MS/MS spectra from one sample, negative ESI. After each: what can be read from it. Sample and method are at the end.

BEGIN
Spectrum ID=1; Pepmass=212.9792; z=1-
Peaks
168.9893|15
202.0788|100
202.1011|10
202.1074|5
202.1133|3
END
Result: Ion formula C4F7O2-; adduct and structure open. Much of the strong signal is not assigned to this ion. Observed at 1368 s. CE 25.

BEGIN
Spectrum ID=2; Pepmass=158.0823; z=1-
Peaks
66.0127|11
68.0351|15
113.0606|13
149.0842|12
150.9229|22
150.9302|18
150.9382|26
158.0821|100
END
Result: Ion formula C7H12NO3-; adduct and structure open. This scan alone may not settle the call. Observed at 1377 s. CE 25.

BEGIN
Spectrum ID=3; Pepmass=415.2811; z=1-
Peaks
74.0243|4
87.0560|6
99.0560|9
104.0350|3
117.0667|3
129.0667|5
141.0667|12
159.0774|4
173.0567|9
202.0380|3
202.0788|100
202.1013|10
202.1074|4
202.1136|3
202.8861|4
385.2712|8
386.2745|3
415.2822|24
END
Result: No confident match or formula. Observed at 1355 s. CE 25.

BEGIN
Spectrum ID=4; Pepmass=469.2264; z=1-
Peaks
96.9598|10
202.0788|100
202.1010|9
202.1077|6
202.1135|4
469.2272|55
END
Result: Likely magnesium adduct ion: MgC18H36N3O8Na-. Confidence 0.50. Observed at 1270 s. CE 25.

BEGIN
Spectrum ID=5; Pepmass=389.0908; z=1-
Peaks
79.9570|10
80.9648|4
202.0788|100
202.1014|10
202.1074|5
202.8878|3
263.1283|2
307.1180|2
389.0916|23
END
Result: Candidate ion formulas, none certain: C16H21O9S-, score 0.38. Observed at 1394 s. CE 25.

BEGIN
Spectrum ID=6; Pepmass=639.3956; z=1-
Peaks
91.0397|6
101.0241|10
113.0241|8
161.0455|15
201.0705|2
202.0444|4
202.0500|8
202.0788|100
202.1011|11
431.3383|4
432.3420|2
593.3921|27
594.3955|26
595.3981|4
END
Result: Unknown. Observed at 1367 s. CE 25.

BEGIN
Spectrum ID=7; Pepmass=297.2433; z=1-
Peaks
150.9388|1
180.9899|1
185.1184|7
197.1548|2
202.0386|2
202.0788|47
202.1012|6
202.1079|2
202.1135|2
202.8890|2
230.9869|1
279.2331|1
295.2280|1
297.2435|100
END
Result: Ion C18H33O3-, likely [M-H]- of C18H34O3; structure open. Observed at 1397 s. CE 25.

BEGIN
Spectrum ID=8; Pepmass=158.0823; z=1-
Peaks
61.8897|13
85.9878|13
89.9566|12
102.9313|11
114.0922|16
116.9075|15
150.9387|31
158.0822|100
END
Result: Ion formula probably C7H12NO3-. Observed at 1387 s. CE 25.

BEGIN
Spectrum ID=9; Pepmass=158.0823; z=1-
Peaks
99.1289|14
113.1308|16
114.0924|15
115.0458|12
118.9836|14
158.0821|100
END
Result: Ion formula probably C7H12NO3-. Observed at 1305 s. CE 25.

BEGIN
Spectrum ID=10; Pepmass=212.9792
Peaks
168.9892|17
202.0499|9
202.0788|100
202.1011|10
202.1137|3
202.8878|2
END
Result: Ion formula C4F7O2-; adduct and structure open. Much of the strong signal is not assigned to this ion. Observed at 1406 s. CE 25.

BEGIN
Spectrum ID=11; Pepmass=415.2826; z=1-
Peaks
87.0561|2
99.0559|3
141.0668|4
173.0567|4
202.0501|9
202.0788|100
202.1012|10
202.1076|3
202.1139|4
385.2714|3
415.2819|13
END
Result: No confident match or formula. Observed at 1338 s. CE 25.

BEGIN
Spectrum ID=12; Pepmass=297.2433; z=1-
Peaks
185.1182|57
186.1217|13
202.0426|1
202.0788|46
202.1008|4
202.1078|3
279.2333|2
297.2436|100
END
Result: Ion C18H33O3-, likely [M-H]- of C18H34O3; structure open. Observed at 1407 s. CE 25.

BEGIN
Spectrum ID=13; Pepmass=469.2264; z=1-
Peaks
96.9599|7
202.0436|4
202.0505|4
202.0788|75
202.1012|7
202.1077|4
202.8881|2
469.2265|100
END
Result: Likely magnesium adduct ion: MgC18H36N3O8Na-. Confidence 0.50. Observed at 1285 s. CE 25.

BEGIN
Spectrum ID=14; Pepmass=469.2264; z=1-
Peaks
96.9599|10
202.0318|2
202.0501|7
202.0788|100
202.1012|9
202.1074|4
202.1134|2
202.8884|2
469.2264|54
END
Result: Likely magnesium adduct ion: MgC18H36N3O8Na-. Confidence 0.50. Observed at 1285 s. CE 25.

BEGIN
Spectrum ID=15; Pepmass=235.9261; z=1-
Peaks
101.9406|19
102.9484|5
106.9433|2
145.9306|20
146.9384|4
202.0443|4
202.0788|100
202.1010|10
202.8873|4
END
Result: Likely inorganic or metal-containing ion. Confidence 0.80. Observed at 1305 s. CE 25.

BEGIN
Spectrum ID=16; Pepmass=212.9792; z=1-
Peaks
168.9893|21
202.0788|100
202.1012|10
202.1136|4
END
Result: Ion formula C4F7O2-; adduct and structure open. Much of the strong signal is not assigned to this ion. Observed at 1378 s. CE 25.

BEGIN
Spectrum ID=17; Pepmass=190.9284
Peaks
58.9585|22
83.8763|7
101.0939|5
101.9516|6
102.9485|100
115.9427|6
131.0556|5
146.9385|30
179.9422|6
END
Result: Likely inorganic or metal-containing ion. Confidence 0.80. Observed at 1276 s. CE 25.

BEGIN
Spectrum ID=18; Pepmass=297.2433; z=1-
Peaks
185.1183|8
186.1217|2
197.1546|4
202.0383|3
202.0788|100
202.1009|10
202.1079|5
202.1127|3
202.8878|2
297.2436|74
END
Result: Ion C18H33O3-, likely [M-H]- of C18H34O3; structure open. Much of the strong signal is not assigned to this ion. Observed at 1397 s. CE 25.

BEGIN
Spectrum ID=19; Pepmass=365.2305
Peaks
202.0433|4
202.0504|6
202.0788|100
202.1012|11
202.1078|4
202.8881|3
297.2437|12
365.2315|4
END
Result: Ion formula probably C19H34NaO5-. Another ion of the same compound would help confirm this. Much of the strong signal is not assigned to this ion. Observed at 1396 s. CE 25.

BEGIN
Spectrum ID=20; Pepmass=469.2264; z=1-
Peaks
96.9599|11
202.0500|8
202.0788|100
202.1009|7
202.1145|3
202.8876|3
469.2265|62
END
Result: Likely magnesium adduct ion: MgC18H36N3O8Na-. Confidence 0.50. Observed at 1278 s. CE 25.

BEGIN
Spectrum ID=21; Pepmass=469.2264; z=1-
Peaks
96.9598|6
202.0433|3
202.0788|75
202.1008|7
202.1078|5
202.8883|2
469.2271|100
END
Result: Likely magnesium adduct ion: MgC18H36N3O8Na-. Confidence 0.50. Observed at 1269 s. CE 25.

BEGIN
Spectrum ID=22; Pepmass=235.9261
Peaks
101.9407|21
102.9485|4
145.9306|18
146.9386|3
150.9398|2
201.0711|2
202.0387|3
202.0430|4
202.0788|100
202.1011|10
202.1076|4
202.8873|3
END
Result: Likely inorganic or metal-containing ion. Confidence 0.80. Observed at 1378 s. CE 25.

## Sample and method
Species: Homo sapiens
Acquired on: Thermo Fisher Scientific Orbitrap Fusion
Material: infant stool
Clinical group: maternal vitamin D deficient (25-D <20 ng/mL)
Extract: methanol
Sample: vitamin d status: Low; chromatography: Reversed phase; Phenomenex Luna C18 (100 mm x 1 mm, 3-micron, 100 angstrom Pore); sample source: Infant Stool MS Ionization
Title: Maternal Vitamin D Status Influences Neuroactive Metabolites in Breast Milk and Shapes the Infant Gut Metabolome
